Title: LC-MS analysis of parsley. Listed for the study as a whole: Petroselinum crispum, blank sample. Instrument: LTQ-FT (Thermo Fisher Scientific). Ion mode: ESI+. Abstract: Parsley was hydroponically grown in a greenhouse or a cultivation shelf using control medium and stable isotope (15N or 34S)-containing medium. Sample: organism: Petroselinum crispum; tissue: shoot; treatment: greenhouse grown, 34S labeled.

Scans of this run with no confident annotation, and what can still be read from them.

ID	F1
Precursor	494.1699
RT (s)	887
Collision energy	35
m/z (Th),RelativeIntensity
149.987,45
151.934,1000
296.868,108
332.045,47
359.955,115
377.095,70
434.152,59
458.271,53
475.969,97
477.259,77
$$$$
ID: Formula candidates: C19H33N3O8PS+ (score 0.16, explains 53%).

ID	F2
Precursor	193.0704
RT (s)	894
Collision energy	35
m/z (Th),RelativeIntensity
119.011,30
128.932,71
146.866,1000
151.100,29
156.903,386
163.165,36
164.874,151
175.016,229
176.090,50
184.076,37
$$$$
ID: Best ion formula, uncertain: C7H13O6+. This scan alone may not settle the call. Some main peaks are unassigned, so the spectrum may be mixed. The spectrum may be mixed.

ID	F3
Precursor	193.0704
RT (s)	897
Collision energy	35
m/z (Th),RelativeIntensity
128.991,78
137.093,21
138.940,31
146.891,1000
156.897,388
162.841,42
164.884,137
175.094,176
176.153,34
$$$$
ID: Best ion formula, uncertain: C7H13O6+. This scan alone may not settle the call. Some main peaks are unassigned, so the spectrum may be mixed.

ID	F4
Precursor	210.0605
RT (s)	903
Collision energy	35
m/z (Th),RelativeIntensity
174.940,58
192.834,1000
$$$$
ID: The ion is C6H12NO7+. This scan alone may not settle the call. Some main peaks are unassigned, so the spectrum may be mixed.

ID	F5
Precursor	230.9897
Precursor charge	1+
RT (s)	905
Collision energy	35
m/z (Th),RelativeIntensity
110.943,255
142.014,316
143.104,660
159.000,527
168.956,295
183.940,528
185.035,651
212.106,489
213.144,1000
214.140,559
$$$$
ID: Not annotated.

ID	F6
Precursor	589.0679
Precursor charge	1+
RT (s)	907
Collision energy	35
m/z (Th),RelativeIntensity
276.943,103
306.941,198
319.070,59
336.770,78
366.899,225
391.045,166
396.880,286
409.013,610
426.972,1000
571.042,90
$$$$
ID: Likely inorganic or metal-containing ion. (p = 0.65)

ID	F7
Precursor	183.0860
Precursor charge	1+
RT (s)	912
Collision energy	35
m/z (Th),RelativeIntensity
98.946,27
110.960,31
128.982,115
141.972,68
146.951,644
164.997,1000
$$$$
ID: Best ion formula, uncertain: C6H15O6+. This scan alone may not settle the call. Some main peaks are unassigned, so the spectrum may be mixed. The spectrum may be mixed.

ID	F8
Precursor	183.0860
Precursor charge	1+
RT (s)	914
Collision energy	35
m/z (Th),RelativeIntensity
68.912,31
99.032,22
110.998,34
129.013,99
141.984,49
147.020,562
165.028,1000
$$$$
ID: Best ion formula, uncertain: C6H15O6+. This scan alone may not settle the call. Some main peaks are unassigned, so the spectrum may be mixed.

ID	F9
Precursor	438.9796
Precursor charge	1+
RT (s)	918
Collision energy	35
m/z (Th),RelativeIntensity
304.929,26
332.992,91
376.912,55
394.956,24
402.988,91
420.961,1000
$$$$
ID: Likely inorganic or metal-containing ion. (p = 0.80)

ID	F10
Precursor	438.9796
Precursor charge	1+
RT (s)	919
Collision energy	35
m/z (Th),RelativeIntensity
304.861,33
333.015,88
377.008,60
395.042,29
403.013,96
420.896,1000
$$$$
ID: Likely inorganic or metal-containing ion. This scan alone may not settle the call. (p = 0.78)

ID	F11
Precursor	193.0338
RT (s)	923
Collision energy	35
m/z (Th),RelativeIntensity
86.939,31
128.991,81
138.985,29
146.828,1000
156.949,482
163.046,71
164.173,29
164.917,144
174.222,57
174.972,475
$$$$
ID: Likely inorganic or metal-containing ion. (p = 0.65) The spectrum may be mixed.

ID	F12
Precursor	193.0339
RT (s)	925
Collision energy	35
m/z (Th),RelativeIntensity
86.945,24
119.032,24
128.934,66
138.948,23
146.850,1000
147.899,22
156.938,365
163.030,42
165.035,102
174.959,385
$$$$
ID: Likely inorganic or metal-containing ion. (p = 0.65) The spectrum may be mixed.

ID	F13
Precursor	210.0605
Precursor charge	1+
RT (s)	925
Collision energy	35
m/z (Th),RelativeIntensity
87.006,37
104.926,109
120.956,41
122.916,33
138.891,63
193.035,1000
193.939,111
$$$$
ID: Best ion formula, uncertain: C6H12NO7+. (p = 0.58).
Assigned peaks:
- m/z 193.035 C6H9O7+ loss of NH3

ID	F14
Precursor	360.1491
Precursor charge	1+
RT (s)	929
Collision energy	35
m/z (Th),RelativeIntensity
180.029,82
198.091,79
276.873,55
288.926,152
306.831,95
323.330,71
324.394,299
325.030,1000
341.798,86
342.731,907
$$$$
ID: Best ion formula, uncertain: C12H26NO11+. This scan alone may not settle the call. Some main peaks are unassigned, so the spectrum may be mixed.

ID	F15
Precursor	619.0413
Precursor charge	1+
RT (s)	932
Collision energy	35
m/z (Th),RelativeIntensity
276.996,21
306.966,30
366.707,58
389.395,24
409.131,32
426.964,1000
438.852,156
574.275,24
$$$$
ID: Likely inorganic or metal-containing ion. (p = 0.65)
